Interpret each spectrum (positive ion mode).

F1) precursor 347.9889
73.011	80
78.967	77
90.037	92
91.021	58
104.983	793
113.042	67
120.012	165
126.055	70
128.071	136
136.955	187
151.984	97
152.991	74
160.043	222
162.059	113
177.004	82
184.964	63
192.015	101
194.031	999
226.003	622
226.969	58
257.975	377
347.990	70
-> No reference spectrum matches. No confident formula. Small ions: 126.055 C6H8NO2+. Retention time: 5.6 min.

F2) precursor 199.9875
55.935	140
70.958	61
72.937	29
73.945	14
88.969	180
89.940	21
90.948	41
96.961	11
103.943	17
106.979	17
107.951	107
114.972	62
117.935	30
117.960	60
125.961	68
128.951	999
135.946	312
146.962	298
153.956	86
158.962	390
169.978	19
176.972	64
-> Likely inorganic or metal-containing ion. Confidence 0.80. Retention time: 5.6 min.

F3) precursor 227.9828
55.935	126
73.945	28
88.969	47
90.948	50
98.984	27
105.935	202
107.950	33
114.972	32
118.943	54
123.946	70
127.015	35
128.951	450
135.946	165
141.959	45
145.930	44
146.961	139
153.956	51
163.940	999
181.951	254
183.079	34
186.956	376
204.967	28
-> Likely inorganic or metal-containing ion. Confidence 0.80. Retention time: 5.6 min.

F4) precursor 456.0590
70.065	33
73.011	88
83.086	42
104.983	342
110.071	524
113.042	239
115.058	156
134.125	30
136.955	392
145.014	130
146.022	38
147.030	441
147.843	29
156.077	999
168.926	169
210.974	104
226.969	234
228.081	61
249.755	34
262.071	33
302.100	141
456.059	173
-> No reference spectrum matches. No confident formula. Small ions: 156.077 C6H10N3O2+, 110.071 C5H8N3+. Retention time: 5.5 min.

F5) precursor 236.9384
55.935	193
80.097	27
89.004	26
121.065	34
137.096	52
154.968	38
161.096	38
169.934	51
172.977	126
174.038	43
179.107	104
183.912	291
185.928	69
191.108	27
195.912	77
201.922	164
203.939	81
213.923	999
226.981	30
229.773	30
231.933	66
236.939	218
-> Likely inorganic or metal-containing ion. Confidence 0.80. Retention time: 5.5 min.

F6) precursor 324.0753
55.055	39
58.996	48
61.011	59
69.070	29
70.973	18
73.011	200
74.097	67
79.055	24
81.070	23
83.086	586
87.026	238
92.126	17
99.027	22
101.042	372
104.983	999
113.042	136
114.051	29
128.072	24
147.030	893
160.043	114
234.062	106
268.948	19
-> Tentative composition C12H22NO3S3+. Confidence 0.68. Retention time: 5.5 min.
Fragment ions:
58.996: C2H3S+
61.011: C2H5S+
73.011: C3H5S+
74.097: C4H12N+
83.086: C6H11+
87.026: C4H7S+
101.042: C5H9S+
104.983: C3H5S2+
113.042: C6H9S+
147.030: C6H11S2+
160.043: C6H10NO2S+
234.062: C9H16NO2S2+ loss of C3H6OS

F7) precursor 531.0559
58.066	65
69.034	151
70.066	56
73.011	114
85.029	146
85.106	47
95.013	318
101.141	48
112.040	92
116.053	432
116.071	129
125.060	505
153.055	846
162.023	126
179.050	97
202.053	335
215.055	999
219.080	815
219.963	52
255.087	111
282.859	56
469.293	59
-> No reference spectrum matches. No confident formula. Small ions: 153.055 C8H9O3+, 125.060 C7H9O2+, 116.071 C5H10NO2+, 112.040 C5H6NO2+, 95.013 C5H3O2+, 85.029 C4H5O2+, 70.066 C4H8N+, 69.034 C4H5O+, 58.066 C3H8N+. Retention time: 5.5 min.

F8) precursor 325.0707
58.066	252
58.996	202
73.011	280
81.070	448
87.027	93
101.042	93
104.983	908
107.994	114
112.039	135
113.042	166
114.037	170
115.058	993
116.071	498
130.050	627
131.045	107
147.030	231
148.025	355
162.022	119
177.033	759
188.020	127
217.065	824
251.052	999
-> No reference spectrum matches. No confident formula. Small ions: 130.050 C5H8NO3+, 116.071 C5H10NO2+, 112.039 C5H6NO2+, 81.070 C6H9+, 58.066 C3H8N+. Retention time: 5.6 min.

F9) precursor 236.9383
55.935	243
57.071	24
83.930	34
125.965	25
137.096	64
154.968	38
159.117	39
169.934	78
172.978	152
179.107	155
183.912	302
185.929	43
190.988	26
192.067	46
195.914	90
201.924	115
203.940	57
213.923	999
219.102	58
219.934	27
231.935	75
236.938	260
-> Likely inorganic or metal-containing ion. Confidence 0.80. Retention time: 5.6 min.

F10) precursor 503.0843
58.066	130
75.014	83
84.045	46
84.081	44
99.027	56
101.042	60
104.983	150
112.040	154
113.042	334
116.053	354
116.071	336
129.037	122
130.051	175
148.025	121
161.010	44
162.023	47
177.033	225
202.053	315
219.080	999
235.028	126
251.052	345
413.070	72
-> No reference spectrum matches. No confident formula. Small ions: 130.051 C5H8NO3+, 116.071 C5H10NO2+, 112.040 C5H6NO2+, 58.066 C3H8N+. Retention time: 5.6 min.

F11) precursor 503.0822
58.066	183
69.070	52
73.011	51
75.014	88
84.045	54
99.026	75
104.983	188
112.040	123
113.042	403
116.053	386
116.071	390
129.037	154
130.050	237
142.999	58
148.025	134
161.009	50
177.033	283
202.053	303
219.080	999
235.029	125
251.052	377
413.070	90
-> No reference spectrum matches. No confident formula. Small ions: 130.050 C5H8NO3+, 116.071 C5H10NO2+, 112.040 C5H6NO2+, 84.045 C4H6NO+, 69.070 C5H9+, 58.066 C3H8N+. Retention time: 5.6 min.

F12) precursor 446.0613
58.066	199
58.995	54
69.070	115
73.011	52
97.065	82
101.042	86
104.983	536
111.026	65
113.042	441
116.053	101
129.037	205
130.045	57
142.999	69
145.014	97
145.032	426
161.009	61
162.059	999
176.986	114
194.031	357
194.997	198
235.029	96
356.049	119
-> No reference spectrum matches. No confident formula. Small ions: 97.065 C6H9O+, 69.070 C5H9+, 58.066 C3H8N+. Retention time: 5.6 min.

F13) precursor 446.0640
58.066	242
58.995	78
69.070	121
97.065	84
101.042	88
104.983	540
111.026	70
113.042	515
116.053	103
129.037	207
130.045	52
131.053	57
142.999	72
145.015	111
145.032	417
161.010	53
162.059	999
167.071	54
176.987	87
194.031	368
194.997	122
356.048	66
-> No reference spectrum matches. No confident formula. Small ions: 167.071 C9H11O3+, 97.065 C6H9O+, 69.070 C5H9+, 58.066 C3H8N+. Retention time: 5.5 min.

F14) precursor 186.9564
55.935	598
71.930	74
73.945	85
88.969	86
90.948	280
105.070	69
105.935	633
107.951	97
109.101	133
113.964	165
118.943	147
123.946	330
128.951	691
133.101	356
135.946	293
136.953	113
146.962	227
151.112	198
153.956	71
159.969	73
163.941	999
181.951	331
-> Likely inorganic or metal-containing ion. Confidence 0.80. Retention time: 5.5 min.

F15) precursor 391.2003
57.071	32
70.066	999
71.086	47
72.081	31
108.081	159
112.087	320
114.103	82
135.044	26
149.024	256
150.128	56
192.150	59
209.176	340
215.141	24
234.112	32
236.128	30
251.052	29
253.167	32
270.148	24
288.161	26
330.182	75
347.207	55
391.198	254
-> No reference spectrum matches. No confident formula. Small ions: 150.128 C10H16N+, 114.103 C5H12N3+, 112.087 C5H10N3+, 108.081 C7H10N+, 70.066 C4H8N+. Retention time: 5.6 min.

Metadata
MS platform: Q Exactive
Study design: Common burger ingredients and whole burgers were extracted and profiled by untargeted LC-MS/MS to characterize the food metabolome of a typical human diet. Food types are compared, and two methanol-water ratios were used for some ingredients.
Material: Onions
Method: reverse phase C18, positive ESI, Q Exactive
Extract: methanol-water 1:1
Project: Burger ingredients common human diet
